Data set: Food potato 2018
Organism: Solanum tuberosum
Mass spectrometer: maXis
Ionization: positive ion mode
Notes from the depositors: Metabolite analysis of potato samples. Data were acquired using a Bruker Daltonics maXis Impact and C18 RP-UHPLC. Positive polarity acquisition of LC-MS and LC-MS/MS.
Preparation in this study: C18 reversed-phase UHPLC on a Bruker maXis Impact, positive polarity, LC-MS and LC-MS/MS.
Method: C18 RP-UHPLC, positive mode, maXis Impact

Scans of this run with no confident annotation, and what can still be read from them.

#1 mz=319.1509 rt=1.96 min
111.043 7 C6H7O2+
126.064 6
132.043 14 C8H6NO+
134.060 8 C8H8NO+
136.076 16 C8H10NO+
146.058 10 C7H6N4+•
148.078 9
150.055 15 C8H8NO2+
151.063 6
159.089 7
188.069 8
191.088 6
202.095 8
203.083 7
209.126 6
217.099 6
229.141 6
231.076 43 C12H11N2O3+ loss of C2H8N4
233.139 11 C12H17N4O+ loss of C2H2N2O2
257.094 7
259.118 49 C13H15N4O2+ loss of CH4N2O
277.129 100 C13H17N4O3+ loss of CH2N2
278.131 16
284.115 24
302.125 27 C14H16N5O3+ loss of NH3
303.128 10
317.147 15
317.189 7
-> Tentative composition C14H19N6O3+. This scan alone may not settle the call.

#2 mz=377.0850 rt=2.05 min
121.064 8 C8H9O+
124.988 8
127.036 6 C4H8NaO3+
135.044 25 C8H7O2+
138.051 6
144.079 7
145.026 26 C7H6NaO2+
149.072 7
163.038 88 C9H7O3+
164.043 28
165.041 10
170.997 5
179.032 6
185.018 11
187.123 6
189.001 7 C6H5O7+
197.043 13 C9H9O5+
215.054 15 C9H11O6+
231.019 5
255.016 12
273.027 13
331.082 9
359.075 16
360.163 6
361.146 5
361.187 6
375.166 13
377.085 100 C16H18NaO9+ (precursor)
-> [M+Na]+ of C16H18O9; best candidate, uncertain: Chlorogenic Acid, O=C(C=Cc1ccc(O)c(O)c1)OC1CC(O)(C(=O)O)CC(O)C1O.
Possible structures for C16H18O9 [M+Na]+ (probability): Chlorogenic Acid, O=C(C=Cc1ccc(O)c(O)c1)OC1CC(O)(C(=O)O)CC(O)C1O: 53% | Cryptochlorogenic acid, O=C(C=Cc1ccc(O)c(O)c1)OC1C(O)CC(O)(C(=O)O)CC1O: 13% | 1-Caffeoylquinic acid, O=C(C=Cc1ccc(O)c(O)c1)OC1(C(=O)O)CC(O)C(O)C(O)C1: 5% | something else: 29%

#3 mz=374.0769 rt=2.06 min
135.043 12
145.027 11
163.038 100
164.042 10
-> Formula candidates: C20H12N3O5+, score 0.37.

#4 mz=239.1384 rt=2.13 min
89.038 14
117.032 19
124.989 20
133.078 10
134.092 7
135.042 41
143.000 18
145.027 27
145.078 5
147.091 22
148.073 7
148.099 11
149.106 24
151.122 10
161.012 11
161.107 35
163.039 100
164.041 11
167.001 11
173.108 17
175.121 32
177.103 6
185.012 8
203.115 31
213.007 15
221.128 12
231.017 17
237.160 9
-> Likely formula C12H18N2O3 ([M+H]+, ion C12H19N2O3+). Some main peaks are unassigned, so the spectrum may be mixed.

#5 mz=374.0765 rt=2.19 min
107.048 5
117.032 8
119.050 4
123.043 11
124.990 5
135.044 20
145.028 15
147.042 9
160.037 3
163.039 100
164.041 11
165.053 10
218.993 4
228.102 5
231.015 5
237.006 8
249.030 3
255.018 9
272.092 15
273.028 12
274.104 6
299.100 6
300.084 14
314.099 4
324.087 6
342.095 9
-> Reads as calcium adduct ion (CaC13H20NO9+).

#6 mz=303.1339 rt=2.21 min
182.082 4
195.091 100 C13H11N2+
196.094 13
206.083 6
207.090 12 C14H11N2+ loss of C2H8O4
208.097 4 C11H14NO3+ loss of C5H5NO
221.106 3
224.094 5
225.102 7 C14H13N2O+ loss of C2H6O3
267.108 4
285.122 31 C16H17N2O3+ loss of H2O
286.125 4
301.159 4
303.133 7 C16H19N2O4+ (precursor)
-> [M+H]+ of C16H18N2O4; best candidate, uncertain: Aspergillspin B, OCC(O)C(O)CC(O)c1nccc2c1[nH]c1ccccc12.
Possible structures for C16H18N2O4 [M+H]+ (probability): Aspergillspin B, OCC(O)C(O)CC(O)c1nccc2c1[nH]c1ccccc12: 62% | something else: 38%

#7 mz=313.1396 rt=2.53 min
108.044 8 C6H6NO+
121.065 7 C8H9O+
135.054 6 C7H7N2O+
136.039 9 C7H6NO2+
136.112 14 C9H14N+
146.095 8 C10H12N+
150.055 9 C8H8NO2+
152.142 28 C10H18N+
160.040 8
164.106 30 C10H14NO+
180.101 19 C10H14NO2+
189.102 11 C11H13N2O+
204.101 6 C12H14NO2+
208.096 89 C11H14NO3+
209.100 7
210.112 26 C11H16NO3+
220.096 9 C12H14NO3+ loss of C2H7NO3
222.111 6 C12H16NO3+ loss of C2H5NO3
223.107 12 C11H15N2O3+ loss of C3H6O3
224.164 13
232.098 10
234.077 6
235.108 18
236.091 100 C12H14NO4+ loss of C2H7NO2
237.095 12
250.107 27 C13H16NO4+ loss of CH5NO2
260.091 32 C14H14NO4+ loss of 2 H2O + NH3
278.102 29 C14H16NO5+ loss of H2O + NH3
-> Likely formula C14H20N2O6 ([M+H]+, ion C14H21N2O6+).

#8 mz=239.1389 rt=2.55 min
82.066 4
84.080 14 C5H10N+
94.066 6 C6H8N+
106.063 5 C7H8N+
119.062 6
120.080 6 C8H10N+
121.074 3
124.110 3
132.078 3
133.075 11 C8H9N2+
134.093 3
135.089 4
148.076 4
148.111 100 C10H14N+ loss of C2H5NO3
149.114 15
153.098 6
153.138 13 C9H17N2+ loss of C3H2O3
164.073 4
165.138 3
166.121 10 C10H16NO+ loss of C2H3NO2
175.122 48 C11H15N2+ loss of CH2O2 + H2O
176.127 4
211.143 13 C11H19N2O2+ loss of CO
221.129 9 C12H17N2O2+ loss of H2O
237.156 5
-> Likely formula C12H18N2O3 ([M+H]+, ion C12H19N2O3+).

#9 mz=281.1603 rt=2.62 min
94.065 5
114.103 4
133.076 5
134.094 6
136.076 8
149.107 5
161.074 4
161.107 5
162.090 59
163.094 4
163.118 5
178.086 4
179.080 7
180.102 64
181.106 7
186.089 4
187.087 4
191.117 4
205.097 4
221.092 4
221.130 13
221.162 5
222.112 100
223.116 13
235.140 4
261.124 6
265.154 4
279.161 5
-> Formula candidates: C13H21N4O3+, score 0.88. The first would be C13H20N4O3 as [M+H]+. Under C13H21N4O3+: assigned ions: 222.112 C12H16NO3+, 221.092 C11H13N2O3+, 191.117 C11H15N2O+, 180.102 C10H14NO2+, 179.080 C9H11N2O2+, 163.118 C5H15N4O2+, 162.090 C10H12NO+, 161.107 C10H13N2+, 149.107 C9H13N2+, 136.076 C8H10NO+, 133.076 C8H9N2+, 94.065 C6H8N+.

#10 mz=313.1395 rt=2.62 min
108.044 6 C6H6NO+
136.039 6 C7H6NO2+
146.095 5 C10H12N+
150.054 7 C8H8NO2+
160.039 8 C9H6NO2+
164.106 34 C10H14NO+
165.108 5
180.101 17 C10H14NO2+
189.101 8 C11H13N2O+
204.100 4 C12H14NO2+
206.117 5 C12H16NO2+
208.096 77 C11H14NO3+
209.099 8
210.111 21 C11H16NO3+
220.096 9 C12H14NO3+ loss of C2H7NO3
222.113 6
223.107 10 C11H15N2O3+ loss of C3H6O3
224.093 4
232.098 6
235.108 16 C12H15N2O3+ loss of C2H6O3
236.091 100 C12H14NO4+ loss of C2H7NO2
237.095 11
250.106 31 C13H16NO4+ loss of CH5NO2
253.117 4 C12H17N2O4+ loss of C2H4O2
260.092 36 C14H14NO4+ loss of 2 H2O + NH3
261.094 5
278.102 32 C14H16NO5+ loss of H2O + NH3
279.107 4
-> Likely formula C14H20N2O6 ([M+H]+, ion C14H21N2O6+).

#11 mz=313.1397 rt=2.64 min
108.044 7 C6H6NO+
118.028 5 C7H4NO+
135.053 6
136.038 11 C7H6NO2+
136.110 5 C9H14N+
150.054 15 C8H8NO2+
160.038 7 C9H6NO2+
164.107 41 C10H14NO+
180.101 20 C10H14NO2+
189.102 9 C11H13N2O+
206.116 5 C12H16NO2+
208.096 89 C11H14NO3+
209.099 9
210.112 26 C11H16NO3+
218.083 5
220.097 9 C12H14NO3+ loss of C2H7NO3
222.111 5 C12H16NO3+ loss of C2H5NO3
223.107 13 C11H15N2O3+ loss of C3H6O3
224.093 6
232.097 7 C13H14NO3+ loss of CH7NO3
235.108 18 C12H15N2O3+ loss of C2H6O3
236.091 100 C12H14NO4+ loss of C2H7NO2
237.094 14
247.141 7
250.107 28 C13H16NO4+ loss of CH5NO2
260.092 32 C14H14NO4+ loss of 2 H2O + NH3
278.102 25 C14H16NO5+ loss of H2O + NH3
293.149 7
-> Likely formula C14H20N2O6 ([M+H]+, ion C14H21N2O6+).

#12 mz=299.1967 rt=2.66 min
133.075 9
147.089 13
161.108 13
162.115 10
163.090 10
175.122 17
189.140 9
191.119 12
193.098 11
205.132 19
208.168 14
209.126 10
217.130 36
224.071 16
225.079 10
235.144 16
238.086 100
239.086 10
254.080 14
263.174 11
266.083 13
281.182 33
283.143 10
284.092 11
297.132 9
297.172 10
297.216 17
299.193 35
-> Neutral losses: 2 H2O to 263.174.

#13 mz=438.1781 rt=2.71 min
119.049 5 C8H7O+
127.039 15 C6H7O3+
146.080 13
147.043 100 C9H7O2+
148.047 17
163.125 5
166.084 5
175.087 6
206.079 8 C11H12NO3+
221.091 7
238.127 5 C9H20NO6+
246.118 5
262.105 8 C14H16NO4+
292.148 5
293.106 10
294.118 6 C11H20NO8+
307.126 10
312.146 5
313.155 8
330.176 5
333.145 5
340.154 5 C20H22NO4+ loss of CH6O5
365.150 6
418.201 5
419.179 5
422.175 6
435.216 15
436.212 16
-> Likely formula C21H24O9 ([M+NH4]+, ion C21H28NO9+). This scan alone may not settle the call.

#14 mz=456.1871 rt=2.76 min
111.044 6 C6H7O2+
128.069 4 C6H10NO2+
129.055 4 C6H9O3+
146.080 18 C6H12NO3+
147.043 100 C9H7O2+
148.047 13
208.097 4
212.091 5 C10H14NO4+
213.092 4
238.107 4
256.119 5
293.100 15 C15H17O6+
438.175 4
453.182 4
453.215 6
454.198 6
454.240 6
-> Likely formula C21H29NO10 ([M+H]+, ion C21H30NO10+).

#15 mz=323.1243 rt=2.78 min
84.044 10 C4H6NO+
114.054 88 C5H8NO2+
115.057 8
127.038 6 C6H7O3+
142.049 100 C6H8NO3+
143.052 11
148.075 6 C9H10NO+
161.107 6 C10H13N2+
166.086 22 C9H12NO2+
167.089 6
176.069 7 C10H10NO2+
189.100 6
190.085 7 C11H12NO2+
193.132 5 C11H17N2O+
217.134 5 C13H17N2O+
218.081 11 C12H12NO3+
218.115 8 C13H16NO2+
221.093 5
221.129 5
235.111 7
245.127 14 C14H17N2O2+ loss of CH2O4
246.113 9
263.136 12
263.173 5
264.127 7
306.130 6
321.155 8
321.185 14
-> Likely formula C15H18N2O6 ([M+H]+, ion C15H19N2O6+).
